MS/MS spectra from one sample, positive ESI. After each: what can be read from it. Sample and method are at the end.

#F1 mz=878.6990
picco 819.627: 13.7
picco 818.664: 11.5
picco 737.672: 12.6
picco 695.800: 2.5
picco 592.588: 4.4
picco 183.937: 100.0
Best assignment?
Ion formula probably C52H97NO7P+. A better scan would help confirm this. Much of the strong signal is not assigned to this ion. Retention time: 3932 s.

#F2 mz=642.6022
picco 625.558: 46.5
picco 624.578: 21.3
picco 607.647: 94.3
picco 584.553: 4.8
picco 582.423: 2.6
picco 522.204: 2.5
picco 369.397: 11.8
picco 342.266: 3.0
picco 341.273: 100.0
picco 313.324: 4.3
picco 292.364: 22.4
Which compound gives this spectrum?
Ion formula probably C39H80NO5+. Retention time: 3911 s.

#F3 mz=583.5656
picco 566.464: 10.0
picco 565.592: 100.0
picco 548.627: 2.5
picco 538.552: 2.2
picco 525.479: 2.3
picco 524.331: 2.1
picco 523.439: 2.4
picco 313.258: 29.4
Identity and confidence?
Ion formula probably C37H75O4+. A better scan would help confirm this. Much of the strong signal is not assigned to this ion. Retention time: 3915 s.

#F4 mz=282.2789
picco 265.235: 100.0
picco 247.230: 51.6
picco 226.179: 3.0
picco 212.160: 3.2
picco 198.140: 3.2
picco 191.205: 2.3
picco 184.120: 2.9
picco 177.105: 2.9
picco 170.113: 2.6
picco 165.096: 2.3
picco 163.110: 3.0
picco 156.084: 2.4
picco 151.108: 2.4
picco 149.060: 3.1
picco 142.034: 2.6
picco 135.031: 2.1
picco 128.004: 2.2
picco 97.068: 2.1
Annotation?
Ion formula probably C18H36NO+. Much of the strong signal is not assigned to this ion. Retention time: 3940 s.

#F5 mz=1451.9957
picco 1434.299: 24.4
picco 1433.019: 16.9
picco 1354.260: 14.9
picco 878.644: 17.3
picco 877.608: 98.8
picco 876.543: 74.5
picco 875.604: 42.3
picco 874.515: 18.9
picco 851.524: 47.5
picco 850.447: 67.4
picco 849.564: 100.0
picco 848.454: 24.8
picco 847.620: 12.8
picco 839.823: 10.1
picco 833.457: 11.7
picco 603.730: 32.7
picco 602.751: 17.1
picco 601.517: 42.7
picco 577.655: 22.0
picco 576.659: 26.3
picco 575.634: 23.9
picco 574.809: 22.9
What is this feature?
Ion formula probably C81H145O17P2+. Much of the strong signal is not assigned to this ion. Retention time: 3930 s.

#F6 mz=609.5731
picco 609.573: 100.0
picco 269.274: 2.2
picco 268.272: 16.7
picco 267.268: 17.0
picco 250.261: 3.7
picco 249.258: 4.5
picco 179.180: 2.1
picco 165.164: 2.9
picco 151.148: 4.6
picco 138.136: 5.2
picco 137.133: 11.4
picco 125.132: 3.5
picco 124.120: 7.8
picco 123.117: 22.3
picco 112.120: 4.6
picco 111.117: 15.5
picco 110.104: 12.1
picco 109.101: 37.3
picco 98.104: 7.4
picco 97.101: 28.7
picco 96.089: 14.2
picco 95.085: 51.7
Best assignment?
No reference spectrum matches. Formula: undetermined. By mass alone: 165.164 C12H21+, 151.148 C11H19+, 137.133 C10H17+, 125.132 C9H17+, 123.117 C9H15+, 111.117 C8H15+, 109.101 C8H13+, 97.101 C7H13+, 95.085 C7H11+. Retention time: 3918 s.

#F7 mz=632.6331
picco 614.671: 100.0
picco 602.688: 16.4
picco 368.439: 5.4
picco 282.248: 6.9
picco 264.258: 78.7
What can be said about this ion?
Ion formula C42H82NO2+; adduct and structure open. A better scan would help confirm this. Much of the strong signal is not assigned to this ion. Retention time: 3938 s.

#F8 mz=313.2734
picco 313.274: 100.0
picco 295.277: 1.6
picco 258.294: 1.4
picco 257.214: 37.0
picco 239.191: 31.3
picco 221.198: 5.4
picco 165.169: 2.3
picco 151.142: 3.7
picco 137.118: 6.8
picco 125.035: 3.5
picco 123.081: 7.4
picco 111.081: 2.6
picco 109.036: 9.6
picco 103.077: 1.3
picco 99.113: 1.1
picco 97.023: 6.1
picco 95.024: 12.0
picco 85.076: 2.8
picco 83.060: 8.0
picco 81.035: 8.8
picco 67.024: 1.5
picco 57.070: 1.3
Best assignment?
Ion formula probably C19H37O3+. A better scan would help confirm this. Retention time: 3918 s.

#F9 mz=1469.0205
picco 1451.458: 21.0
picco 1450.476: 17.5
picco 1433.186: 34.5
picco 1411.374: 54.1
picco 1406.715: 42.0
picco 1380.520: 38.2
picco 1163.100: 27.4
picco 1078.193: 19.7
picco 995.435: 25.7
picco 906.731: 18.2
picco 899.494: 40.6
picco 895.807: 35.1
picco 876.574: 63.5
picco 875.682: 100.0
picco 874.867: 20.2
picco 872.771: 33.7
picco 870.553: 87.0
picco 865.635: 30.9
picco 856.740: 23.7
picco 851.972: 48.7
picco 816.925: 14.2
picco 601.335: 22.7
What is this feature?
Ion formula probably C81H148NO17P2+. Much of the strong signal is not assigned to this ion. Retention time: 3921 s.

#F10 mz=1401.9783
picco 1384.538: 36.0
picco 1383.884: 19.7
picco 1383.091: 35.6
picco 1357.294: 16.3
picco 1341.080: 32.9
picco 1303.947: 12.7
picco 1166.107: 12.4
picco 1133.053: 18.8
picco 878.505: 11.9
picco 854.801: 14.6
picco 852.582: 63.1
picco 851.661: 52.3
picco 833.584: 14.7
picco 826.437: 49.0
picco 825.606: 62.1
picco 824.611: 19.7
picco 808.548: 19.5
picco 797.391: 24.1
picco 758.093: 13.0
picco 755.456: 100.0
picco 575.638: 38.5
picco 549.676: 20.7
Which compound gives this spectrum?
Ion formula probably C77H143O17P2+. Another ion of the same compound would help confirm this. Much of the strong signal is not assigned to this ion. Retention time: 3939 s.

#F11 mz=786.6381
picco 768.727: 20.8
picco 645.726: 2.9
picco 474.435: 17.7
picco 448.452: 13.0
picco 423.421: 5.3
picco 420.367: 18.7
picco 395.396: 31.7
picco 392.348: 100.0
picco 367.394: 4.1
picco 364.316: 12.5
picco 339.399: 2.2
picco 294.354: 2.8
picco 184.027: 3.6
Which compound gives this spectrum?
Ion formula C45H89NO7P+; adduct and structure open. A better scan would help confirm this. Retention time: 3914 s.

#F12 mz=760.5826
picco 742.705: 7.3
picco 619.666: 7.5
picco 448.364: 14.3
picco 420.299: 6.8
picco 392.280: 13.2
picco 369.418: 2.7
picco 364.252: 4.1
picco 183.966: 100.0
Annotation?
Ion formula probably C42H83NO8P+. A better scan would help confirm this. Much of the strong signal is not assigned to this ion. Retention time: 3945 s.

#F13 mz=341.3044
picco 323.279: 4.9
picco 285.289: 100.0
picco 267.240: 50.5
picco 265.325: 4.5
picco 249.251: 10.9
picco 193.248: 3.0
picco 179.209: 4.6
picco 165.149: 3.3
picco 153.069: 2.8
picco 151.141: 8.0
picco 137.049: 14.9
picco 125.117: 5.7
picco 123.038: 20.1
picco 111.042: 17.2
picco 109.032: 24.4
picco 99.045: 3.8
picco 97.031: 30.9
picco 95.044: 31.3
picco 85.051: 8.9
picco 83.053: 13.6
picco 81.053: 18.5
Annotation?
Ion formula probably C21H41O3+. A better scan would help confirm this. Retention time: 3916 s.

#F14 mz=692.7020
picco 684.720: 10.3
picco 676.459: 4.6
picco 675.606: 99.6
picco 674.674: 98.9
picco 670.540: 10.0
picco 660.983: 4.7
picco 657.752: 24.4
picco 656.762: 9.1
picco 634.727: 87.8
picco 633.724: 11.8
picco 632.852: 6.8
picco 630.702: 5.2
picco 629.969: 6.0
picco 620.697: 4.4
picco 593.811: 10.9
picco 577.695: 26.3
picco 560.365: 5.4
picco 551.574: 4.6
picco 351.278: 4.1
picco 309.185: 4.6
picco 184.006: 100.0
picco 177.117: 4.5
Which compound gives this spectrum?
Reads as inorganic or metal-containing ion. Confidence 0.65. Retention time: 3934 s.

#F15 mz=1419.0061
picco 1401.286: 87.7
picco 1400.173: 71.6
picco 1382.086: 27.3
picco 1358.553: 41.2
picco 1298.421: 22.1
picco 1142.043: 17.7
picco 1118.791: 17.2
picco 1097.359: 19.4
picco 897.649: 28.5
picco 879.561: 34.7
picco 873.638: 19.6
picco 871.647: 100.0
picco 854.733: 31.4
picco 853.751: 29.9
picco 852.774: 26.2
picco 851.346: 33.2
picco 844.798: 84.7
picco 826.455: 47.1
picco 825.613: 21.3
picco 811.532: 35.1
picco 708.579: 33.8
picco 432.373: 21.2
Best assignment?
Ion formula probably C77H146NO17P2+. Much of the strong signal is not assigned to this ion. Retention time: 3933 s.

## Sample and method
Species: Homo sapiens
Mass spectrometer: LTQ Orbitrap Velos
Treatment: MERS-CoV delta4b mutant infection
Method: lipidomics, positive mode
Time: 3 hours
Material: Calu-3 2B4 cells
Data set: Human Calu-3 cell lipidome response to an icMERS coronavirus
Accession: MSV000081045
